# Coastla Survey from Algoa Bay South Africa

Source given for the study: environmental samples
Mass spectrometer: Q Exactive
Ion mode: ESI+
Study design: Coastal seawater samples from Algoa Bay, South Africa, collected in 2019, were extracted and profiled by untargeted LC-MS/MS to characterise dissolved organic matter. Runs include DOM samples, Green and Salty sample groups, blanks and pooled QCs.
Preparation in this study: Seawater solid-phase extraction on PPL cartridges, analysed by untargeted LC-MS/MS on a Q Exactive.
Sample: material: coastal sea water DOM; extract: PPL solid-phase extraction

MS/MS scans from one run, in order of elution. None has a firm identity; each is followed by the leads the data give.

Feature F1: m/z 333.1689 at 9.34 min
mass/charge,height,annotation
81.0705,14,C6H9+
95.0860,15,C7H11+
107.0859,16,C8H11+
119.0857,17,C9H11+
133.1011,15,
145.1011,16,
171.1166,14,C13H15+ (C6H10O5 lost)
213.1274,17,C15H17O+ (C4H8O4 lost)
227.1430,14,C16H19O+ (C3H6O4 lost)
255.1383,16,C17H19O2+ (C2H6O3 lost)
269.1904,19,
273.1489,20,C17H21O3+ (C2H4O2 lost)
287.2007,24,
297.1854,24,
301.1437,19,C18H21O4+ (CH4O lost)
315.1589,19,C19H23O4+ (H2O lost)
315.1960,40,
333.1684,100,C19H25O5+ precursor
Composition C19H25O5+; not identified further.

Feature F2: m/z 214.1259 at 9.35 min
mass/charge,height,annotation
102.0012,100,C3H4NOS+ (C8H16 lost)
214.1259,49,C11H20NOS+ precursor
Likely Octhilinone, CCCCCCCCn1sccc1=O (C11H19NOS, [M+H]+). A better scan would help confirm this.
Possible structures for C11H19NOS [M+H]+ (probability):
- Octhilinone, CCCCCCCCn1sccc1=O, p=0.86
- 2-octoxy-1,3-thiazole, CCCCCCCCOc1nccs1, p=0.03
- other, p=0.11

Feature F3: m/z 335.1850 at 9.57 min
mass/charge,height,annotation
95.0860,47,C7H11+
107.0858,49,C8H11+
119.0857,45,C9H11+
121.1013,46,
133.1013,43,
135.0804,39,
145.1011,44,
149.0960,42,
159.1167,43,
243.1381,49,C16H19O2+ (C3H8O3 lost)
257.1540,48,C17H21O2+ (C2H6O3 lost)
261.1482,38,C16H21O3+ (C3H6O2 lost)
275.1645,44,C17H23O3+ (C2H4O2 lost)
299.2008,40,
303.1591,67,C18H23O4+ (CH4O lost)
317.1748,52,C19H25O4+ (H2O lost)
317.2116,70,
335.1847,100,C19H27O5+ precursor
Composition C19H27O5+; not identified further.

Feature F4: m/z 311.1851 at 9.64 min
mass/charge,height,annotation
107.0858,8,C8H11+
121.1013,7,
153.0546,10,C8H9O3+ (C9H18O2 lost)
159.1168,8,
173.1323,8,C13H17+ (C4H10O5 lost)
191.1066,13,C12H15O2+ (C5H12O3 lost)
199.0601,9,C9H11O5+ (C8H16 lost)
201.1274,7,C14H17O+ (C3H10O4 lost)
209.1169,100,C12H17O3+ (C5H10O2 lost)
219.1370,9,C14H19O2+ (C3H8O3 lost)
233.1534,9,C15H21O2+ (C2H6O3 lost)
237.1102,46,
237.1275,73,
255.1221,17,C13H19O5+ (C4H8 lost)
261.1490,9,C16H21O3+ (CH6O2 lost)
265.1801,15,C16H25O3+ (CH2O2 lost)
279.1371,24,
293.1748,9,C17H25O4+ (H2O lost)
Tentative composition C17H27O5+.

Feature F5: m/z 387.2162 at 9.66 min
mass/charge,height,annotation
83.0497,20,C5H7O+
95.0860,21,C7H11+
107.0859,22,C8H11+
119.0857,18,C9H11+
121.1013,18,
123.0806,16,
133.1013,16,
135.0805,21,
145.1012,16,
161.0960,16,
175.0155,62,
309.1849,22,C21H25O2+ (C2H6O3 lost)
331.1301,96,
341.2106,16,C22H29O3+ (CH2O2 lost)
341.2480,20,
355.1905,28,C22H27O4+ (CH4O lost)
369.2056,34,C23H29O4+ (H2O lost)
387.2154,100,C23H31O5+ precursor
Tentative composition C23H31O5+.

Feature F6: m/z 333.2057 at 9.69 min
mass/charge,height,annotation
95.0860,37,C7H11+
107.0859,40,C8H11+
119.0857,38,C9H11+
133.1012,38,
145.1012,34,
157.1011,35,
171.1167,40,C13H15+ (C7H14O4 lost)
255.1379,36,C17H19O2+ (C3H10O2 lost)
259.1331,35,C16H19O3+ (C4H10O lost)
269.1900,37,C19H25O+ (CH2O2 + H2O lost)
273.1485,45,C17H21O3+ (C3H8O lost)
287.2006,66,C19H27O2+ (CH2O2 lost)
297.1849,43,C20H25O2+ (2 H2O lost)
301.1433,47,
301.1799,39,C19H25O3+ (CH4O lost)
315.1589,37,
315.1956,91,C20H27O3+ (H2O lost)
333.2060,100,C20H29O4+ precursor
C20H29O4+; most likely C20H28O4 as [M+H]+. No structure assigned.

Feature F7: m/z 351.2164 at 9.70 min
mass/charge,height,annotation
81.0705,100,C6H9+
93.0704,76,C7H9+
95.0861,96,C7H11+
105.0702,73,C8H9+
107.0859,100,C8H11+
113.0965,73,C7H13O+
119.0858,84,C9H11+
121.1014,96,
123.0806,77,
133.1012,88,
135.0805,75,
145.1013,76,
149.0962,74,
159.1169,77,
171.1171,74,C13H15+ (C7H16O5 lost)
273.1851,81,C18H25O2+ (C2H6O3 lost)
319.1908,85,C19H27O4+ (CH4O lost)
333.2065,84,C20H29O4+ (H2O lost)
C20H31O5+; most likely C20H30O5 as [M+H]+. No structure assigned.

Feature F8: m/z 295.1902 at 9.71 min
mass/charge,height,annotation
85.0290,62,C4H5O2+
107.0859,33,C8H11+ (C9H16O4 lost)
119.0857,40,C9H11+ (C8H16O4 lost)
121.1013,29,
133.1013,43,
161.0961,43,
175.1117,65,
189.1274,42,C13H17O+ (C4H10O3 lost)
193.1222,37,C12H17O2+ (C5H10O2 lost)
203.1068,36,
203.1430,34,C14H19O+ (C3H8O3 lost)
217.1228,29,C14H17O2+ (C3H10O2 lost)
217.1583,39,C15H21O+ (C2H6O3 lost)
221.1167,100,C13H17O3+ (C4H10O lost)
245.1538,46,C16H21O2+ (CH6O2 lost)
263.1644,49,C16H23O3+ (CH4O lost)
277.1801,42,C17H25O3+ (H2O lost)
295.1910,43,C17H27O4+ precursor
Composition C17H27O4+; not identified further. A better scan would help confirm this.

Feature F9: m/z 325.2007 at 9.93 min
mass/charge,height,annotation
95.0860,27,C7H11+
107.0858,24,C8H11+
109.1015,21,C8H13+
119.0858,20,C9H11+
121.1014,23,
145.1011,20,
149.0960,31,
159.1167,23,
173.0961,22,
191.1066,28,C12H15O2+ (C6H14O3 lost)
195.1383,35,C12H19O2+ (C6H10O3 lost)
201.1637,20,C15H21+ (C3H8O5 lost)
229.1585,30,C16H21O+ (C2H8O4 lost)
233.1533,23,C15H21O2+ (C3H8O3 lost)
247.1692,43,C16H23O2+ (C2H6O3 lost)
275.1639,100,C17H23O3+ (CH6O2 lost)
279.1964,36,C17H27O3+ (CH2O2 lost)
293.1755,36,C17H25O4+ (CH4O lost)
C18H29O5+; most likely C18H28O5 as [M+H]+. No structure assigned.

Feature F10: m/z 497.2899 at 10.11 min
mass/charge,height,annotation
93.0703,15,C7H9+
95.0859,20,C7H11+
107.0859,21,C8H11+
109.1014,18,C8H13+
119.0856,19,C9H11+
121.1015,15,
133.1011,18,
145.1011,16,
147.1169,15,C11H15+
149.0959,14,
157.1011,14,
159.1168,18,
171.1167,14,C13H15+
173.1326,16,C13H17+
175.1117,14,
465.2676,14,
479.2828,27,
497.2870,100,C30H41O6+ precursor
Composition C30H41O6+; not identified further.

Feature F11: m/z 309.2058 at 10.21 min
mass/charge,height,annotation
83.0861,5,C6H11+
85.0289,92,C4H5O2+
87.0445,16,C4H7O2+
115.0392,98,C5H7O3+ (C13H22O lost)
119.0857,5,C9H11+ (C9H18O4 lost)
133.1012,12,
137.0597,7,C8H9O2+ (C10H20O2 lost)
161.0960,15,
165.0545,13,C9H9O3+ (C9H20O lost)
175.1116,40,
179.1065,7,C11H15O2+ (C7H14O2 lost)
193.1222,22,C12H17O2+ (C6H12O2 lost)
203.1065,14,
221.1170,100,C13H17O3+ (C5H12O lost)
249.1847,9,C16H25O2+ (C2H4O2 lost)
253.1431,19,C14H21O4+ (C4H8 lost)
277.1795,6,C17H25O3+ (CH4O lost)
309.2084,10,C18H29O4+ precursor
C18H29O4+; most likely C18H28O4 as [M+H]+. No structure assigned.

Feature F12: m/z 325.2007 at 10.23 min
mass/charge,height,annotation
111.0443,5,C6H7O2+
153.0545,8,C8H9O3+ (C10H20O2 lost)
181.0494,5,C9H9O4+ (C9H20O lost)
191.1065,6,C12H15O2+ (C6H14O3 lost)
209.1170,100,C12H17O3+ (C6H12O2 lost)
237.1118,91,C13H17O4+ (C5H12O lost)
269.1380,17,C14H21O5+ (C4H8 lost)
293.1754,8,C17H25O4+ (CH4O lost)
C18H29O5+; most likely C18H28O5 as [M+H]+. No structure assigned.

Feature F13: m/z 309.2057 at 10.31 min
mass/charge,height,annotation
85.0290,85,C4H5O2+
87.0446,15,C4H7O2+
95.0860,9,C7H11+
107.0859,8,C8H11+
115.0392,92,C5H7O3+ (C13H22O lost)
119.0858,10,C9H11+ (C9H18O4 lost)
121.1013,8,
133.1012,15,
161.0960,16,
165.0547,13,C9H9O3+ (C9H20O lost)
175.1117,36,
193.1222,23,C12H17O2+ (C6H12O2 lost)
203.1065,16,
221.1170,100,C13H17O3+ (C5H12O lost)
249.1852,10,C16H25O2+ (C2H4O2 lost)
253.1431,21,C14H21O4+ (C4H8 lost)
277.1796,10,C17H25O3+ (CH4O lost)
309.2064,10,C18H29O4+ precursor
C18H29O4+; most likely C18H28O4 as [M+H]+. No structure assigned.

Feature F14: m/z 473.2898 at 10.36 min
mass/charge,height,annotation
81.0705,61,C6H9+
93.0703,54,C7H9+
95.0861,100,C7H11+
105.0703,46,C8H9+
107.0859,100,C8H11+
109.1016,56,C8H13+
119.0857,79,C9H11+
121.1015,90,
123.0807,49,
123.1172,50,C9H15+
133.1012,76,
135.0805,41,
135.1167,49,C10H15+
145.1012,66,
147.1168,48,C11H15+
149.0962,46,
159.1169,49,
161.0958,47,
Tentative composition C28H41O6+. This ion alone may not settle the call.

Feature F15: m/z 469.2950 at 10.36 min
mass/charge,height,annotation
81.0705,61,C6H9+
93.0702,59,C7H9+
95.0860,100,C7H11+
107.0860,87,C8H11+
109.1014,90,C8H13+
119.0858,88,C9H11+
121.1014,75,
123.1170,60,C9H15+
133.1011,85,
135.0802,60,
145.1011,80,
147.1167,57,C11H15+
149.0961,57,
159.1170,69,
161.0962,61,
171.1170,65,C13H15+
173.1326,75,C13H17+
451.2874,65,
Tentative composition C29H41O5+.

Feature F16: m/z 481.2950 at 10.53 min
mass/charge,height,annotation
93.0704,15,C7H9+
95.0860,21,C7H11+
107.0858,24,C8H11+
109.1015,18,C8H13+
119.0857,19,C9H11+
121.1013,20,
131.0855,15,C10H11+
133.1012,18,
135.0805,14,
145.1012,18,
149.0962,16,
159.1166,18,
171.1167,14,C13H15+
173.1325,15,C13H17+
175.1118,16,
201.1276,15,C14H17O+
463.2905,16,
481.2935,100,C30H41O5+ precursor
Tentative composition C30H41O5+.

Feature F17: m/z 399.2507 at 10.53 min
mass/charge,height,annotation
81.0705,7,C6H9+
83.0861,26,C6H11+
93.0702,6,C7H9+
95.0859,10,C7H11+
98.9845,20,H4O4P+
101.0964,23,C6H13O+ from *CCOCCCC
107.0859,9,C8H11+
109.1015,9,C8H13+
119.0857,7,C9H11+
121.1013,8,
133.1011,7,
143.0103,15,C2H8O5P+
145.1012,6,
149.0959,6,
199.0729,100,C6H16O5P+
299.1617,39,C12H28O6P+ from *OP(=O)(OCCOCCCC)OCCOCCCC
367.2297,7,
381.2419,8,
Likely Tri(butoxyethyl)phosphate, CCCCOCCOP(=O)(OCCOCCCC)OCCOCCCC (C18H39O7P, [M+H]+).
Possible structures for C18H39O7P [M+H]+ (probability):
- Tri(butoxyethyl)phosphate, CCCCOCCOP(=O)(OCCOCCCC)OCCOCCCC, p=0.78
- tris(3-hydroxyhexyl) phosphate, CCCC(O)CCOP(=O)(OCCC(O)CCC)OCCC(O)CCC, p=0.04
- tris(6-hydroxyhexyl) phosphate, O=P(OCCCCCCO)(OCCCCCCO)OCCCCCCO, p=0.04
- tris[2-(2-methylpropoxy)ethyl] phosphate, CC(C)COCCOP(=O)(OCCOCC(C)C)OCCOCC(C)C, p=0.03
- other, p=0.11

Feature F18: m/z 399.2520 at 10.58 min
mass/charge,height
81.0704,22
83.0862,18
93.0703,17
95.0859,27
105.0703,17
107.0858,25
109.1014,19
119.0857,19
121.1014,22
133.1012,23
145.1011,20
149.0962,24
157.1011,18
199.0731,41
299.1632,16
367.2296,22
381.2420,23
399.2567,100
Neutral losses: H2O to 381.2420. Low-mass fragments fit 119.0857 C9H11+, 109.1014 C8H13+, 107.0858 C8H11+, 105.0703 C8H9+, 95.0859 C7H11+, 93.0703 C7H9+.

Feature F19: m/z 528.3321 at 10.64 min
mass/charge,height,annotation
95.0860,6,C7H11+
107.0860,6,C8H11+
109.1015,7,C8H13+
119.0857,7,C9H11+
133.1012,6,
145.1013,6,
147.1167,6,C11H15+
159.1167,8,
161.1322,6,C12H17+
173.1324,10,C13H17+
183.1174,6,C14H15+
185.1324,11,C14H17+
244.1911,6,C13H26NO3+
447.2896,31,C30H39O3+ (CH7NO3 lost)
449.3047,10,C30H41O3+ (CH5NO3 lost)
465.3004,33,C30H41O4+ (CH5NO2 lost)
493.2952,100,C31H41O5+ (H2O + NH3 lost)
511.3073,19,
C31H46NO6+; most likely C31H42O6 as [M+NH4]+. No structure assigned.

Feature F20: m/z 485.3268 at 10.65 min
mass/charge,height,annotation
81.0704,70,C6H9+
93.0703,57,C7H9+
95.0860,100,C7H11+
107.0859,79,C8H11+
109.1015,80,C8H13+
119.0858,75,C9H11+
121.1013,84,
123.0808,49,
123.1169,58,C9H15+
131.0858,48,C10H11+
133.1011,75,
135.0805,51,
135.1170,58,C10H15+
145.1013,72,
147.1168,59,C11H15+
159.1165,68,
173.1328,55,C13H17+
485.3283,66,C30H45O5+ precursor
Tentative composition C30H45O5+. A better scan would help confirm this.

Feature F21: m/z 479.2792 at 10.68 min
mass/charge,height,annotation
81.0705,9,C6H9+
93.0705,9,C7H9+
95.0860,12,C7H11+
107.0858,12,C8H11+
109.1014,10,C8H13+
119.0857,12,C9H11+
121.1015,11,
133.1012,12,
145.1011,11,
147.1166,7,C11H15+
149.0962,7,
159.1169,8,
171.1163,8,C13H15+
173.1324,8,C13H17+
215.1068,7,C14H15O2+
447.2556,8,
461.2689,11,C30H37O4+ (H2O lost)
479.2793,100,C30H39O5+ precursor
Tentative composition C30H39O5+.

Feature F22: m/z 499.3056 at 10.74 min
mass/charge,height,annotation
81.0704,25,C6H9+
95.0860,30,C7H11+
107.0858,29,C8H11+
109.1014,25,C8H13+
119.0858,30,C9H11+
121.1012,29,
133.1012,33,
145.1011,19,
147.1169,20,C11H15+
149.0961,19,
159.1167,21,
173.1325,18,C13H17+
175.1116,18,
201.1273,18,C14H17O+
217.1223,18,C14H17O2+
481.2924,22,
482.3000,48,
499.3068,100,C30H43O6+ precursor
Composition C30H43O6+; not identified further.

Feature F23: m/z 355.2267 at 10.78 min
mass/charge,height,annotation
81.0705,10,C6H9+
93.0704,7,C7H9+
95.0860,14,C7H11+
107.0859,11,C8H11+
109.1015,12,C8H13+
119.0858,9,C9H11+
121.1013,13,
133.1012,9,
135.0807,8,
147.1170,7,C11H15+
197.1324,9,C15H17+ (C8H14O3 lost)
281.1901,12,C20H25O+ (C3H6O2 lost)
295.2055,10,C21H27O+ (C2H4O2 lost)
309.2210,11,C22H29O+ (CH2O2 lost)
323.1992,33,
327.2318,24,C22H31O2+ (CO lost)
337.2155,11,C23H29O2+ (H2O lost)
355.2265,100,C23H31O3+ precursor
Composition C23H31O3+; not identified further.

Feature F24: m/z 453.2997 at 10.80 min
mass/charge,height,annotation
81.0705,36,C6H9+
93.0704,25,C7H9+
95.0860,45,C7H11+
105.0703,29,C8H9+
107.0859,42,C8H11+
109.1016,34,C8H13+
119.0857,46,C9H11+
121.1014,40,
123.1170,36,C9H15+
133.1012,36,
135.1169,26,C10H15+
145.1014,37,
147.1168,29,C11H15+
159.1169,33,
195.1213,25,
217.1224,25,C14H17O2+
421.2780,100,
435.2934,41,
Tentative composition C29H41O4+.

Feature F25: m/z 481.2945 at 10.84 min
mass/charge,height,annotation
93.0704,8,C7H9+
95.0860,11,C7H11+
107.0859,11,C8H11+
109.1016,12,C8H13+
119.0856,10,C9H11+
121.1013,13,
133.1013,10,
145.1012,10,
159.1168,10,
215.1069,9,C14H15O2+
223.0635,24,
224.0640,21,
225.0430,16,
226.0432,13,
299.0616,18,
300.0619,30,
463.2837,33,C30H39O4+ (H2O lost)
481.2961,100,C30H41O5+ precursor
Tentative composition C30H41O5+.
